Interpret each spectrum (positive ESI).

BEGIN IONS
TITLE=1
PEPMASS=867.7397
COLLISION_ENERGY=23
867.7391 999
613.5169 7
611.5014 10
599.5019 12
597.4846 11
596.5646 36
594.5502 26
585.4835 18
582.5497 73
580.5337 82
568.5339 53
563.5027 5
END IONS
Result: Ion formula C54H100NaO6+; adduct and structure open. Another ion of the same compound would help confirm this. Retention time: 725 s.

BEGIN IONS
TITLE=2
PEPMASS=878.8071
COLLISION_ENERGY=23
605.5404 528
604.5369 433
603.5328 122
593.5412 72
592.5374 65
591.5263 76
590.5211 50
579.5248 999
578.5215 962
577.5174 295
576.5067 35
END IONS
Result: Ion formula C55H106NO6+; adduct and structure open. What was isolated is the M+2 isotope of that ion. Retention time: 735 s.

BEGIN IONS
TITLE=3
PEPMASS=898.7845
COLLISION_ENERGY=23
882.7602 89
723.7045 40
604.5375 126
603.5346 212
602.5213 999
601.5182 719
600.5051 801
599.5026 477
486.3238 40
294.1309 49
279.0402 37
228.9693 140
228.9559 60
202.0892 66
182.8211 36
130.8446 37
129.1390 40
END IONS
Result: Ion formula C57H104NO6+; adduct and structure open. Retention time: 758 s.

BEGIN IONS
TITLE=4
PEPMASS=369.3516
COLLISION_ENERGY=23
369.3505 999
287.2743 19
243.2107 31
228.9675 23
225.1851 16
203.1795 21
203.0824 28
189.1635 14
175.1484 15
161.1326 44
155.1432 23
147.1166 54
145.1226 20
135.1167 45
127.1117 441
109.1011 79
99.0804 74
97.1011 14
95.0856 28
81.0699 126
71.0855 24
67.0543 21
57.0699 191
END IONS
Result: Ion formula C27H45+; adduct and structure open. This scan alone may not settle the call. Retention time: 795 s.

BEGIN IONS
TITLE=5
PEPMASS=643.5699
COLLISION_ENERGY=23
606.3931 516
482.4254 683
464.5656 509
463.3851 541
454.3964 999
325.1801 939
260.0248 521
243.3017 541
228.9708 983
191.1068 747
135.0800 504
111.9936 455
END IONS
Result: Ion formula C38H76NO6+; adduct and structure open. What was isolated is the M+1 isotope of that ion. Retention time: 805 s.

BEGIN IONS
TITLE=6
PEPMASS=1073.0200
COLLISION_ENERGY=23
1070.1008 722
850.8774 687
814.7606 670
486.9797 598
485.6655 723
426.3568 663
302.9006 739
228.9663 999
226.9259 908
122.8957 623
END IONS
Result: Ion formula probably C69H134NO6+. Much of the strong signal is not assigned to this ion. Retention time: 832 s.

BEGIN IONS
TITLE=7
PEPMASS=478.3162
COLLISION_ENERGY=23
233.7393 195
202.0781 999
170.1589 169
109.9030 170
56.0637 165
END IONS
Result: Ranked ion formulas (unconfirmed): C27H44NO6+ (37% of fragment height). Retention time: 893 s.

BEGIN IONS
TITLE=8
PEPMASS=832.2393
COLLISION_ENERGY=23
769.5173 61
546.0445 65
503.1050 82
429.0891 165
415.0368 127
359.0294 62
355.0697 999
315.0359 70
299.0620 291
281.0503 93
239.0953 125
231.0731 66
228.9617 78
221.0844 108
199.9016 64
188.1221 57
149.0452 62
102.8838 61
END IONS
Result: Reads as siloxane background ion. Retention time: 902 s.

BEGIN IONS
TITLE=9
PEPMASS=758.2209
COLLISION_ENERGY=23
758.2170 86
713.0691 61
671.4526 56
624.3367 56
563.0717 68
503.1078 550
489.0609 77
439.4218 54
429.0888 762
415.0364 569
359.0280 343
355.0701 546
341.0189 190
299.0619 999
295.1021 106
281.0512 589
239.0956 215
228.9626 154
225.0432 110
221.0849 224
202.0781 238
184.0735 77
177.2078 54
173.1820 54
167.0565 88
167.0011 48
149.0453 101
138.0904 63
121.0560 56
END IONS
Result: No confident match or formula. Retention time: 908 s.

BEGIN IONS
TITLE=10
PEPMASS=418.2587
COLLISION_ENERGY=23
410.9276 162
389.6901 168
228.9641 198
203.0822 168
202.8698 152
202.0780 999 C16H10+•
77.0116 162
END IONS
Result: Ion formula probably C24H36NO5+. Another ion of the same compound would help confirm this. Retention time: 939 s.

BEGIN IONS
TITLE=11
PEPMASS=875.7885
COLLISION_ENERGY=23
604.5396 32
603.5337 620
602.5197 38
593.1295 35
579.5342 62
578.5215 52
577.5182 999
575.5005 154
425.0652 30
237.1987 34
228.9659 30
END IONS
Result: Ion formula probably C55H104NO6+. Retention time: 1108 s.

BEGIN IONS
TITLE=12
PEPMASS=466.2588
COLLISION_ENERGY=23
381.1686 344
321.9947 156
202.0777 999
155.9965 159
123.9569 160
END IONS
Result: Ranked ion formulas (unconfirmed): C28H36NO5+ (57% of fragment height). Retention time: 1142 s.

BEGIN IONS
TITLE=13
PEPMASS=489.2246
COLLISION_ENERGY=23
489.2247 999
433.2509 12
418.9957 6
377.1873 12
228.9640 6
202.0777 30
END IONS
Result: Unknown. Retention time: 1190 s.

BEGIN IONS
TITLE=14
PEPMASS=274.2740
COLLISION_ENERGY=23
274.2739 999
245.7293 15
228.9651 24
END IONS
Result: Ion formula probably C16H36NO2+. This scan alone may not settle the call. Retention time: 1201 s.

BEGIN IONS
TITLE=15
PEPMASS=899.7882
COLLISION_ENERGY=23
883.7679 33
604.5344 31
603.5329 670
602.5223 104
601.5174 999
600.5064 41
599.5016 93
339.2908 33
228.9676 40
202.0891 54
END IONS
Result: Ion formula probably C57H104NO6+. Retention time: 1220 s.

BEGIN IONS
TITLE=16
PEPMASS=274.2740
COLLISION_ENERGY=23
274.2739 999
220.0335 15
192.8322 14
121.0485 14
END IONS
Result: Ion formula probably C16H36NO2+. Retention time: 1229 s.

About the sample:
Organism or sample type: Homo sapiens
Acquired on: Thermo Orbitrap Exploris 240
Material: cultured fibroblast cells
Time: 24 hours post infection
Treatment: mock infection
Strain: HFF-hTERT fibroblasts
Sample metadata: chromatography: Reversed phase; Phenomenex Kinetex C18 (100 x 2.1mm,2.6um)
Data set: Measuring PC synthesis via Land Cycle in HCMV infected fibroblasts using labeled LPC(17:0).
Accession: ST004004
